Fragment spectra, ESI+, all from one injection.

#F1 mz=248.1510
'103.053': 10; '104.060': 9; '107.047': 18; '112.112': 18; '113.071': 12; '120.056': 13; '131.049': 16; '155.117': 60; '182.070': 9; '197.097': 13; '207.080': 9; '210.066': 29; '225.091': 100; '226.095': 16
By mass alone: 155.117 C8H15N2O+, 113.071 C5H9N2O+, 112.112 C7H14N+. No confident formula. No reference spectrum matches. It comes off at 2.9 min.

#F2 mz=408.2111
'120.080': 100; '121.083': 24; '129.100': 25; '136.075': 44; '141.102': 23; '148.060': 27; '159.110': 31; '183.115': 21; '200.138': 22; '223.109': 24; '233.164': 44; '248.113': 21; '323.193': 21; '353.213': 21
By mass alone: 141.102 C7H13N2O+, 120.080 C8H10N+. Often a marker: 120.080 (phenylalanine immonium); isomers are possible. No confident formula. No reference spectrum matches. It comes off at 2.9 min.

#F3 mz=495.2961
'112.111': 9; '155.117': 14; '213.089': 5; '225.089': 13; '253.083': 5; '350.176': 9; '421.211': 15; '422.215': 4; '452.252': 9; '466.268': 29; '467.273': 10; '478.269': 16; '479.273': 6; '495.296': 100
Likely formula C28H38N4O4 ([M+H]+, ion C28H39N4O4+). Likely class: Macrolactams. (p = 0.75). It comes off at 3.0 min.
Peak assignments: 495.296 C28H39N4O4+ (precursor); 478.269 C28H36N3O4+ (loss of NH3); 466.268 C27H36N3O4+ (loss of CH3N); 452.252 C26H34N3O4+ (loss of C2H5N); 421.211 C25H29N2O4+ (loss of C3H10N2); 253.083 C14H11N3O2+•; 225.089 C15H13O2+; 213.089 C14H13O2+; 155.117 C8H15N2O+; 112.111 C7H14N+
Structure candidates for C28H38N4O4 [M+H]+, most likely first: 17% O=C1CC2NCCCNCCCCN(CCCN1)C(=O)CCc1ccc(O)c(c1)Oc1ccc2cc1 (in silico); 83% none of these

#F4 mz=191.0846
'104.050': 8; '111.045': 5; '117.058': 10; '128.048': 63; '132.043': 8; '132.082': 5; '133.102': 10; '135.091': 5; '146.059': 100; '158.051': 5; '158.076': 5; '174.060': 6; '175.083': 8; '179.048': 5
Tentative composition C7H15N2O2S+. This spectrum alone may not be enough to confirm it. Much of the strong signal is not assigned to this ion. It comes off at 3.0 min.

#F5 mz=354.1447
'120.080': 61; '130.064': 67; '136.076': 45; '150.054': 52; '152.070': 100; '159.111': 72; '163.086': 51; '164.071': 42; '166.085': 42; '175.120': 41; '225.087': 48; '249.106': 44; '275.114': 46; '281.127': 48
By mass alone: 152.070 C8H10NO2+, 130.064 C9H8N+, 120.080 C8H10N+. Often a marker: 130.064 (indole methylene), 120.080 (phenylalanine immonium); isomers are possible. No confident formula. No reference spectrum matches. It comes off at 3.1 min.

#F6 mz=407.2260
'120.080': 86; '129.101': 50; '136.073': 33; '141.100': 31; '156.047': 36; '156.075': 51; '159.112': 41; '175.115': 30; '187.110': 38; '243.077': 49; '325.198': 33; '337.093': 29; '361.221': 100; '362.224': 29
By mass alone: 156.075 C6H10N3O2+, 120.080 C8H10N+. Often a marker: 120.080 (phenylalanine immonium); isomers are possible. No confident formula. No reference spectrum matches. It comes off at 3.1 min.

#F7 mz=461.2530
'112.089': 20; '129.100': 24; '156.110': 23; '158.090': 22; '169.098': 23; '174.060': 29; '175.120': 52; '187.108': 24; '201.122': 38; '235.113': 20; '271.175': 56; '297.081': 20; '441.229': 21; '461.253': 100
No confident formula. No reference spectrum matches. It comes off at 3.2 min.

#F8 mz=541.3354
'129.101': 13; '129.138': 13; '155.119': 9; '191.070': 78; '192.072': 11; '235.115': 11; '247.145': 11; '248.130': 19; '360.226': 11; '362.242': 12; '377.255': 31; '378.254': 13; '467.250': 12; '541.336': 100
By mass alone: 129.138 C7H17N2+. No confident formula. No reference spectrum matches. It comes off at 3.2 min.

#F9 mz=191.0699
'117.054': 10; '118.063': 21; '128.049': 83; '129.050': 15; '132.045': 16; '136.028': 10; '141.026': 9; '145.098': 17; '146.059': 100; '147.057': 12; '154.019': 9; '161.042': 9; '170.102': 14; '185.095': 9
Tentative composition C11H11O3+. Much of the strong signal is not assigned to this ion. It comes off at 3.2 min.

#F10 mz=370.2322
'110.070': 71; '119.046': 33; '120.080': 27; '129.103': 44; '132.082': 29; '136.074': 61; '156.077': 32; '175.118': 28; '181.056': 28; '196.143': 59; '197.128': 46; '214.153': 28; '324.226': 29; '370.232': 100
Losses from the precursor: CH2O2 to 324.226. By mass alone: 120.080 C8H10N+, 110.070 C5H8N3+. Often a marker: 120.080 (phenylalanine immonium), 110.070 (histidine immonium); isomers are possible. No confident formula. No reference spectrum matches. It comes off at 3.2 min.

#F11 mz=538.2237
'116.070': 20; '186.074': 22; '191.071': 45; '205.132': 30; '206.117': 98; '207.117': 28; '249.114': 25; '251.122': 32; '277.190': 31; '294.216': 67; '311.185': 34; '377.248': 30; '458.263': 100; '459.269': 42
By mass alone: 116.070 C5H10NO2+. No confident formula. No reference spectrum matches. It comes off at 3.2 min.

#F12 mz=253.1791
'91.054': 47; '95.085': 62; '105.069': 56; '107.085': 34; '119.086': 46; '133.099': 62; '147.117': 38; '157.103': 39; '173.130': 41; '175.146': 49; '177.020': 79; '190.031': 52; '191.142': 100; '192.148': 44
Ion formula C15H25O3+; adduct and structure open. Much of the strong signal is not assigned to this ion. It comes off at 3.3 min.

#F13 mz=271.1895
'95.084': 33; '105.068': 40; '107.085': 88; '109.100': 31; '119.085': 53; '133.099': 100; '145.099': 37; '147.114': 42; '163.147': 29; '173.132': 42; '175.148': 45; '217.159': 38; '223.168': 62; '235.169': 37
Tentative composition C15H27O4+. (p = 0.90). It comes off at 3.3 min.
Peak assignments: 235.169 C15H23O2+ (loss of 2 H2O); 223.168 C14H23O2+ (loss of CH4O2); 217.159 C15H21O+ (loss of 3 H2O); 175.148 C13H19+ (loss of C2H8O4); 173.132 C13H17+ (loss of C2H10O4); 163.147 C12H19+; 119.085 C9H11+; 109.100 C8H13+; 107.085 C8H11+; 95.084 C7H11+

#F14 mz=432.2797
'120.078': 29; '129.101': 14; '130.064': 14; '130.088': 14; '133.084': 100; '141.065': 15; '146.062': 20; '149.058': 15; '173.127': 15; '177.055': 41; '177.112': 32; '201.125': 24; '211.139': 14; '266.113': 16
By mass alone: 141.065 C6H9N2O2+, 130.064 C9H8N+. No confident formula. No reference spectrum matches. It comes off at 3.3 min.

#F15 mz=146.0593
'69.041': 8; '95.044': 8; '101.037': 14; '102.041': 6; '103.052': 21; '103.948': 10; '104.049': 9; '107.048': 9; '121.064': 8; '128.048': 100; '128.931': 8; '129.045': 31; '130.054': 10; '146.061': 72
Losses from the precursor: H2O to 128.048, HNCO to 103.052, CH3NO to 101.037. By mass alone: 104.049 C7H6N+. No confident formula. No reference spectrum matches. It comes off at 3.3 min.

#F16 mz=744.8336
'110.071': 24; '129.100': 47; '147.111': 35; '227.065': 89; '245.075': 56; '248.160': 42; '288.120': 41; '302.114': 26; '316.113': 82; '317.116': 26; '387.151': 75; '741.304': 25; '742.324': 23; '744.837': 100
No confident formula. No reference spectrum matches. It comes off at 3.4 min.

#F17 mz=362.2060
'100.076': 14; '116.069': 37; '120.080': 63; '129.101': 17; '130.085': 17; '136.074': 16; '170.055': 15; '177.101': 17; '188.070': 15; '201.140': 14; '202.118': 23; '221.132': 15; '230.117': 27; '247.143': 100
By mass alone: 170.055 C6H8N3O3+, 120.080 C8H10N+, 100.076 C5H10NO+. Often a marker: 120.080 (phenylalanine immonium); isomers are possible. No confident formula. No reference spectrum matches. It comes off at 3.4 min.

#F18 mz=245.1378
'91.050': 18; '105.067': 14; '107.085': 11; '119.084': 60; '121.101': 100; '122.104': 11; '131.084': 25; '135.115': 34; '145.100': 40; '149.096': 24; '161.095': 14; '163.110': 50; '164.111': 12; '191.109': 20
Likely formula C12H20O5 ([M+H]+, ion C12H21O5+). (p = 0.84). It comes off at 3.4 min.
Peak assignments: 163.110 C11H15O+ (loss of CH6O4); 161.095 C11H13O+ (loss of CH8O4); 149.096 C10H13O+ (loss of C2H8O4); 145.100 C11H13+; 131.084 C10H11+; 121.101 C9H13+; 107.085 C8H11+

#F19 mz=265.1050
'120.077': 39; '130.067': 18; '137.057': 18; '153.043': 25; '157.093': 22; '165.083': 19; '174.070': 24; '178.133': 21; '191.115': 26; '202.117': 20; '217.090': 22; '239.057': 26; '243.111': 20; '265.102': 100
Ion formula C12H18NaO5+; adduct and structure open. Another ion of the same compound would help confirm this. Much of the strong signal is not assigned to this ion. It comes off at 3.4 min.

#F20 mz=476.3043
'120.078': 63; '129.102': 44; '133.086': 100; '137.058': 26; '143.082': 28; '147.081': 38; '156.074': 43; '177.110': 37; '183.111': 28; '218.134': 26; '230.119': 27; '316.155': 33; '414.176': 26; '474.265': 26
By mass alone: 129.102 C6H13N2O+. No confident formula. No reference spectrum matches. It comes off at 3.5 min.

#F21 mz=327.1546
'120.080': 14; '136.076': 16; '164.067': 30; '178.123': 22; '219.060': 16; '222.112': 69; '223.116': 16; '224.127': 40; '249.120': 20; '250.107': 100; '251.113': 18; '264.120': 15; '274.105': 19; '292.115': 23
Tentative composition C15H23N2O6+. (p = 0.54). It comes off at 3.6 min.
Peak assignments: 292.115 C15H18NO5+ (loss of H2O + NH3); 274.105 C15H16NO4+ (loss of 2 H2O + NH3); 250.107 C13H16NO4+ (loss of C2H7NO2); 224.127 C12H18NO3+; 222.112 C12H16NO3+; 219.060 C7H11N2O6+; 178.123 C11H16NO+; 136.076 C8H10NO+; 120.080 C8H10N+

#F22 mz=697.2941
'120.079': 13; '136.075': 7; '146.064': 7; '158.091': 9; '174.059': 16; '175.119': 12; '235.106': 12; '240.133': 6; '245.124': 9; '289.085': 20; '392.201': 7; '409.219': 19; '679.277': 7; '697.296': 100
By mass alone: 120.079 C8H10N+. Often a marker: 120.079 (phenylalanine immonium); isomers are possible. No confident formula. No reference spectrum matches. It comes off at 3.7 min.

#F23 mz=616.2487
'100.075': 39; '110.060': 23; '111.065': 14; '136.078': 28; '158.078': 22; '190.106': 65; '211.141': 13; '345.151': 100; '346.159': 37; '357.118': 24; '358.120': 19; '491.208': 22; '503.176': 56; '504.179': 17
By mass alone: 111.065 C4H7N4+, 110.060 C6H8NO+, 100.075 C5H10NO+. No confident formula. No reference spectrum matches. It comes off at 3.7 min.

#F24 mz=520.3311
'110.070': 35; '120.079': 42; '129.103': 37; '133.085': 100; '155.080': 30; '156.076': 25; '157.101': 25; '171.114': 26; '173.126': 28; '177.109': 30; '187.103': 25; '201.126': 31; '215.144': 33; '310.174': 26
By mass alone: 157.101 C12H13+, 129.103 C6H13N2O+. No confident formula. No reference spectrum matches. It comes off at 3.7 min.

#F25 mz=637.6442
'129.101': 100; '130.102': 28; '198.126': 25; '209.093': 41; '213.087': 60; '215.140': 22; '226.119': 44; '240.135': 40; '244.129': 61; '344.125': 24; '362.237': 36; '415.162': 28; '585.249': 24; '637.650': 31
No confident formula. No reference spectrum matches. It comes off at 3.7 min.

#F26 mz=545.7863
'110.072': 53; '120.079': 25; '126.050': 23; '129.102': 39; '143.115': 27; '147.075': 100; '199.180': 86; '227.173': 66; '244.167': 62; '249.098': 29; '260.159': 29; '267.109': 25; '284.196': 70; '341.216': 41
By mass alone: 147.075 C5H11N2O3+, 129.102 C6H13N2O+. No confident formula. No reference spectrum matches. It comes off at 3.7 min.

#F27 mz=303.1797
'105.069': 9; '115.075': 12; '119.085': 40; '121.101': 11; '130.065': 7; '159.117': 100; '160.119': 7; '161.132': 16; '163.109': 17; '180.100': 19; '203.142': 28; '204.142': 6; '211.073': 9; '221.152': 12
Tentative composition C15H27O6+. (p = 0.75). It comes off at 3.9 min.
Peak assignments: 221.152 C14H21O2+ (loss of CH6O4); 203.142 C14H19O+; 161.132 C12H17+; 159.117 C12H15+; 121.101 C9H13+; 119.085 C9H11+; 115.075 C6H11O2+; 105.069 C8H9+

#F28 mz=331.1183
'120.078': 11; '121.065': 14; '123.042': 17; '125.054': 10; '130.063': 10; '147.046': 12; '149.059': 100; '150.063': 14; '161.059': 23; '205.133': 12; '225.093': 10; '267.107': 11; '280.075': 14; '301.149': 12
Tentative composition C18H19O6+. (p = 0.53). It comes off at 3.9 min.
Peak assignments: 161.059 C10H9O2+; 149.059 C9H9O2+; 121.065 C8H9O+

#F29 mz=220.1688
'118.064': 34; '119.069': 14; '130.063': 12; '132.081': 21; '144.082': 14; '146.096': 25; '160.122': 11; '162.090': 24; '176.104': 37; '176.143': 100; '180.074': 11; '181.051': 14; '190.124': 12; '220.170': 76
Likely formula C14H21NO ([M+H]+, ion C14H22NO+). (p = 0.80). It comes off at 4.0 min.
Peak assignments: 220.170 C14H22NO+ (precursor); 176.143 C12H18N+ (loss of C2H4O); 162.090 C10H12NO+ (loss of C4H10); 146.096 C10H12N+ (loss of C4H10O); 132.081 C9H10N+ (loss of C5H12O); 118.064 C8H8N+

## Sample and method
Species: Mus musculus
Mass spectrometer: maXis
Preparation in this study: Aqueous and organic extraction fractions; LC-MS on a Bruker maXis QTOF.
This injection: extract: aqueous
Data set: Mouse dataset
MassIVE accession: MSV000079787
